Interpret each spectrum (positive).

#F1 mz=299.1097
# DOMINANT (over 50%)
299.1103 [C12H20NaO7+ precursor]
# INTERMEDIATE (10 to 50%)
69.0331 [C4H5O+] 129.0540 [C6H9O3+ (C6H11NaO4 lost)] 135.0802 [C9H11O+ (C3H9NaO6 lost)] 213.0735 [C8H14NaO5+ (C4H6O2 lost)]
# MINOR (up to 10%)
83.0489 [C5H7O+] 85.0271 87.0439 [C4H7O2+] 99.0444 [C5H7O2+] 107.0856 [C8H11+ (C4H9NaO7 lost)] 111.0445 [C6H7O2+ (C6H13NaO5 lost)] 147.0654 [C6H11O4+ (C6H9NaO3 lost)] 165.0757 [C6H13O5+ (C6H7NaO2 lost)] 195.0631 [C8H12NaO4+ (C4H8O3 lost)]
ID: C12H20NaO7+; most likely C12H20O7 as [M+Na]+. No structure assigned. Elutes at 173 s.
Structure candidates for C12H20O7 [M+Na]+, most likely first: 3R-[3R-(3R-Hydroxybutyryloxy)-butyryloxy)buteric acid, CC(O)CC(=O)OC(C)CC(=O)OC(C)CC(=O)O 0.49 | not listed 0.51

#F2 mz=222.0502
# DOMINANT (over 50%)
222.0509 [C9H8N3O4+ precursor]
# INTERMEDIATE (10 to 50%)
91.0544 [C7H7+ (C2HN3O4 lost)] 181.0234 [C7H5N2O4+ (C2H3N lost)]
# MINOR (up to 10%)
69.0697 132.0190 134.0959 137.0335 [C6H5N2O2+ (C3H3NO2 lost)] 147.9982 153.0285 [C6H5N2O3+ (C3H3NO lost)] 176.0068 181.1238
ID: Tentative composition C9H8N3O4+. Elutes at 193 s.

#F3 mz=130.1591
# DOMINANT (over 50%)
41.0386 [C3H5+ (C5H15N lost)] 43.0538 [C3H7+ (C5H13N lost)]
ID: The ion is C8H20N+. Class: Organonitrogen compounds. Elutes at 197 s.

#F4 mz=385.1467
# DOMINANT (over 50%)
213.0729 [C8H14NaO5+ (C8H12O4 lost)] 385.1465 [C16H26NaO9+ precursor]
# INTERMEDIATE (10 to 50%)
195.0623 [C8H12NaO4+ (C8H14O5 lost)] 281.0992 [C12H18NaO6+ (C4H8O3 lost)] 299.1110
# MINOR (up to 10%)
109.0253 [C4H6NaO2+] 169.0347 229.8520 281.0615 [C11H14NaO7+ (C5H12O2 lost)] 281.1600 282.3144 299.9084 300.0885
ID: Likely CC(O)CC(=O)OC(C)CC(=O)OC(C)CC(=O)OC(C)CC(=O)O (C16H26O9, [M+Na]+). Class: Carboxylic acids and derivatives. Elutes at 204 s.
Structure candidates for C16H26O9 [M+Na]+, most likely first: CC(O)CC(=O)OC(C)CC(=O)OC(C)CC(=O)OC(C)CC(=O)O 0.77 | not listed 0.23

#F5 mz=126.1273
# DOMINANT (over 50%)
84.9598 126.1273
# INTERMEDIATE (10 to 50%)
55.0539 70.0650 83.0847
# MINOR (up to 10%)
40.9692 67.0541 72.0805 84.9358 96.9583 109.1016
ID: C8H16N+; most likely C8H15N as [M+H]+. No structure assigned. Elutes at 207 s.

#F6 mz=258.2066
# DOMINANT (over 50%)
200.1641 [C11H22NO2+ (C3H6O lost)]
# INTERMEDIATE (10 to 50%)
258.2069 [C14H28NO3+ precursor]
# MINOR (up to 10%)
212.2005
ID: C14H28NO3+; most likely C14H27NO3 as [M+H]+. No structure assigned. Elutes at 211 s.

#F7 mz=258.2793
# DOMINANT (over 50%)
258.2796 [C16H36NO+ precursor]
# INTERMEDIATE (10 to 50%)
57.0696 [C4H9+] 71.0856 [C5H11+ (C11H25NO lost)]
# MINOR (up to 10%)
42.0342 43.0535 [C3H7+] 55.0538 [C4H7+] 59.0498 [C3H7O+ (C13H29N lost)] 83.0470 85.1006 [C6H13+ (C10H23NO lost)] 141.1626 [C10H21+ (C6H15NO lost)] 181.9853 212.1913 240.1946 240.2684 [C16H34N+ (H2O lost)]
ID: Tentative composition C16H36NO+. Elutes at 251 s.

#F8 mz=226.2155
# DOMINANT (over 50%)
84.9593 96.0820 97.0876
# INTERMEDIATE (10 to 50%)
41.0384 [C3H5+ (C11H23NO lost)] 43.0174 [C2H3O+ (C12H25N lost)] 43.0536 [C3H7+ (C11H21NO lost)] 55.0538 [C4H7+ (C10H21NO lost)] 57.0696 [C4H9+ (C10H19NO lost)] 71.0848 [C5H11+ (C9H17NO lost)] 72.0804 [C4H10N+ (C10H18O lost)] 110.0963 [C7H12N+ (C7H16O lost)] 114.0925 194.1895 [C13H24N+ (CH4O lost)] 226.2153 [C14H28NO+ precursor]
ID: The ion is C14H28NO+. Elutes at 270 s.

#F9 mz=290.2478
# DOMINANT (over 50%)
156.1747 [C10H22N+ (C9H10O lost)] 290.2480 [C19H32NO+ precursor]
# INTERMEDIATE (10 to 50%)
232.2045 [C16H26N+ (C3H6O lost)]
# MINOR (up to 10%)
91.0543 [C7H7+ (C12H25NO lost)] 130.1550 272.0782
ID: C19H32NO+; most likely C19H31NO as [M+H]+. No structure assigned. Elutes at 277 s.

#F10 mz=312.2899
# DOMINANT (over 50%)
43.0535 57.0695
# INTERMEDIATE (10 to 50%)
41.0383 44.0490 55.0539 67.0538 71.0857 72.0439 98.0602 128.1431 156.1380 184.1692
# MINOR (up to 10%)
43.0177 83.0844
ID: Tentative formulas, best first: C19H38NO2+ (100% of fragment height). If C19H38NO2+: assigned ions: 184.1692 C11H22NO+, 156.1380 C9H18NO+, 128.1431 C8H18N+, 98.0602 C5H8NO+, 83.0844 C6H11+, 72.0439 C3H6NO+, 71.0857 C5H11+, 67.0538 C5H7+, 57.0695 C4H9+, 55.0539 C4H7+, 44.0490 C2H6N+, 43.0535 C3H7+, 43.0177 C2H3O+, 41.0383 C3H5+. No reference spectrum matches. Elutes at 303 s.

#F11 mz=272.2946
# DOMINANT (over 50%)
272.2952 [C17H38NO+ precursor]
# INTERMEDIATE (10 to 50%)
57.0696 [C4H9+] 231.2508
# MINOR (up to 10%)
43.0533 [C3H7+] 71.0848 [C5H11+] 72.0892 85.1003 [C6H13+ (C11H25NO lost)] 97.1010 [C7H13+ (C10H25NO lost)] 186.1495 227.1778 230.2484 [C14H32NO+ (C3H6 lost)] 230.8914 237.1885 254.2838 [C17H36N+ (H2O lost)]
ID: C17H38NO+; most likely C17H37NO as [M+H]+. No structure assigned. A better scan would help confirm this. Elutes at 308 s.
Structure candidates for C17H37NO [M+H]+, most likely first: CCCCCCCCCCCCCCCCCON (in silico) 0.10 | N-heptadecylhydroxylamine, CCCCCCCCCCCCCCCCCNO 0.10 | N-heptadecan-2-ylhydroxylamine, CCCCCCCCCCCCCCCC(C)NO 0.03 | not listed 0.77

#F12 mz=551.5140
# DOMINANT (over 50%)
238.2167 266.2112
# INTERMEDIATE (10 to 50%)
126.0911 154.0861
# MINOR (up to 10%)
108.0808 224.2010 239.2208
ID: Tentative formulas, best first: C34H67N2O3+ (91% of fragment height). Top candidate: [M+H]+ of C34H66N2O3. If C34H67N2O3+: fragments: 266.2112 C16H28NO2+, 238.2167 C15H28NO+, 224.2010 C14H26NO+, 154.0861 C8H12NO2+, 126.0911 C7H12NO+. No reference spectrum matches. Elutes at 312 s.

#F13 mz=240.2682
# DOMINANT (over 50%)
240.2691 [C16H34N+ precursor]
# INTERMEDIATE (10 to 50%)
43.0534 [C3H7+ (C13H27N lost)] 44.0497 [C2H6N+ (C14H28 lost)] 57.0697 [C4H9+ (C12H25N lost)] 69.0697 [C5H9+ (C11H25N lost)] 128.1426 [C8H18N+ (C8H16 lost)]
# MINOR (up to 10%)
41.0386 [C3H5+ (C13H29N lost)] 55.0538 [C4H7+ (C12H27N lost)] 71.0862 [C5H11+ (C11H23N lost)] 81.0708 [C6H9+ (C10H25N lost)] 96.8849 140.9204 142.1607 190.9190
ID: C16H34N+; most likely C16H33N as [M+H]+. No structure assigned. Elutes at 316 s.

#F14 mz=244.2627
# DOMINANT (over 50%)
244.2629 [C15H34NO+ precursor]
# INTERMEDIATE (10 to 50%)
57.0693 [C4H9+ (C11H25NO lost)] 71.0852 [C5H11+ (C10H23NO lost)]
# MINOR (up to 10%)
41.0376 [C3H5+] 69.0698 [C5H9+ (C10H25NO lost)] 83.0846 [C6H11+ (C9H23NO lost)] 85.1030 133.9921 182.0711 202.8714 205.9102 215.1163 224.0628 226.2517 [C15H32N+ (H2O lost)]
ID: C15H34NO+; most likely C15H33NO as [M+H]+. No structure assigned. Elutes at 323 s.

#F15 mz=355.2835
# DOMINANT (over 50%)
57.0332 [C3H5O+] 57.0694 [C4H9+] 69.0696 [C5H9+] 85.1003 [C6H13+] 95.0847 [C7H11+] 109.1006 [C8H13+] 113.0971 [C7H13O+] 314.3415
# INTERMEDIATE (10 to 50%)
43.0534 [C3H7+] 67.0539 [C5H7+] 83.0853 [C6H11+] 97.1011 [C7H13+] 99.0799 [C6H11O+] 254.8690
ID: Tentative composition C21H39O4+. Elutes at 327 s.

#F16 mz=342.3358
# DOMINANT (over 50%)
43.0533 [C3H7+] 55.0538 [C4H7+] 57.0695 [C4H9+]
# INTERMEDIATE (10 to 50%)
41.0381 [C3H5+] 44.0490 [C2H6N+] 46.0282 [CH4NO+] 57.0330 [C3H5O+] 58.0644 [C3H8N+] 67.0539 [C5H7+] 69.0696 [C5H9+] 70.0645 [C4H8N+] 71.0848 [C5H11+] 83.0850 [C6H11+] 95.0851 [C7H11+]
ID: C21H44NO2+; most likely C21H43NO2 as [M+H]+. No structure assigned. Elutes at 384 s.

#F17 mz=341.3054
# DOMINANT (over 50%)
57.0696 [C4H9+] 71.0853 [C5H11+]
# INTERMEDIATE (10 to 50%)
43.0533 [C3H7+] 57.0331 [C3H5O+] 69.0697 [C5H9+] 81.0700 [C6H9+] 83.0846 [C6H11+] 85.1006 [C6H13+] 95.0853 [C7H11+] 97.1010 [C7H13+] 109.1012 [C8H13+] 341.3055 [C21H41O3+ precursor]
# MINOR (up to 10%)
67.0538 [C5H7+] 285.2785 [C18H37O2+ (C3H4O lost)]
ID: Likely the lipid MG 18:0 (C21H42O4, [M+H-H2O]+). Elutes at 385 s.

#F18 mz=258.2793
# DOMINANT (over 50%)
43.0532 [C3H7+] 57.0691 [C4H9+]
# INTERMEDIATE (10 to 50%)
41.0380 [C3H5+]
ID: The ion is C16H36NO+. Elutes at 418 s.

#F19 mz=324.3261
# DOMINANT (over 50%)
55.0536 [C4H7+] 69.0692 [C5H9+]
# INTERMEDIATE (10 to 50%)
43.0532 [C3H7+] 44.0485 [C2H6N+] 56.0486 [C3H6N+] 57.0693 [C4H9+] 67.0537 [C5H7+] 70.0641 [C4H8N+] 81.0694 [C6H9+] 83.0843 [C6H11+] 95.0851 [C7H11+] 97.1009 [C7H13+] 266.2836 [C18H36N+ (C3H6O lost)]
# MINOR (up to 10%)
71.0846 [C5H11+]
ID: Tentative composition C21H42NO+. Elutes at 424 s.

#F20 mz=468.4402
# DOMINANT (over 50%)
156.1737 [C10H22N+]
# INTERMEDIATE (10 to 50%)
57.0694 [C4H9+] 202.1804 [C11H24NO2+]
# MINOR (up to 10%)
43.0529 44.0490 [C2H6N+] 55.0534 71.0839
ID: [M+H]+ of C29H57NO3; a weak lead is 2-(octadecanoylamino)undecanoic acid, CCCCCCCCCCCCCCCCCC(=O)NC(CCCCCCCCC)C(=O)O or something close to it. Class: Carboxylic acids and derivatives. Elutes at 430 s.
Structure candidates for C29H57NO3 [M+H]+, most likely first: 2-(octadecanoylamino)undecanoic acid, CCCCCCCCCCCCCCCCCC(=O)NC(CCCCCCCCC)C(=O)O 0.56 | not listed 0.44

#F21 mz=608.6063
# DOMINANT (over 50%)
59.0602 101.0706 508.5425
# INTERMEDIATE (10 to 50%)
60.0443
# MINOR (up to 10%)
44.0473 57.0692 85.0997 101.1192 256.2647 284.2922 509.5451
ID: Low-mass fragments fit 101.0706 C4H9N2O+, 60.0443 C2H6NO+, 59.0602 C2H7N2+, 57.0692 C4H9+. Tentative formulas, best first: C38H78N3O2+ (72% of fragment height). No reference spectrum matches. Elutes at 519 s.

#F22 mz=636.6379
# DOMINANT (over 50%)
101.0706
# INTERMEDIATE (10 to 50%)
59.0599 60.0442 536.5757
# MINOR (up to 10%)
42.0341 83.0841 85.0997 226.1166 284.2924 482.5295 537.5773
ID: Low-mass fragments fit 101.0706 C4H9N2O+, 60.0442 C2H6NO+, 59.0599 C2H7N2+, 42.0341 C2H4N+. Tentative formulas, best first: C40H82N3O2+ (67% of fragment height). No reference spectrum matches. Elutes at 546 s.

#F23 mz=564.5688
# DOMINANT (over 50%)
256.2621 [C16H34NO+]
# INTERMEDIATE (10 to 50%)
43.0170 [C2H3O+] 46.0276 [CH4NO+] 69.0695 [C5H9+] 70.0657 [C4H8N+] 71.0484 [C4H7O+] 81.0704 [C6H9+] 83.0857 [C6H11+] 85.1013 [C6H13+] 95.0856 [C7H11+] 109.1010 [C8H13+] 123.1161 [C9H15+] 284.2928 [C18H38NO+] 296.3296 [C20H42N+]
ID: Tentative composition C37H74NO2+. A better scan would help confirm this. Elutes at 563 s.

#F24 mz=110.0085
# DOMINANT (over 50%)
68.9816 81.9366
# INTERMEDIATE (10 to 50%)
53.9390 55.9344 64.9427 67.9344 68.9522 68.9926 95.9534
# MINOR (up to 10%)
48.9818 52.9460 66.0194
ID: Likely inorganic or metal-containing ion. Elutes at 592 s.

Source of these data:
Species: Phaeobacter piscinae
MS platform: 6540 Q-TOF LC/MS
Preparation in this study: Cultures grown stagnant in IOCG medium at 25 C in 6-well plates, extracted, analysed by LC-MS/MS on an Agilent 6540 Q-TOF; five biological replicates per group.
Sample: genotype: tdaB deletion mutant; genome: PRJNA266107; time: 72 h; strain: S26
Project: Phaeobacter and mutant time series 17 and 72 hours
Tags: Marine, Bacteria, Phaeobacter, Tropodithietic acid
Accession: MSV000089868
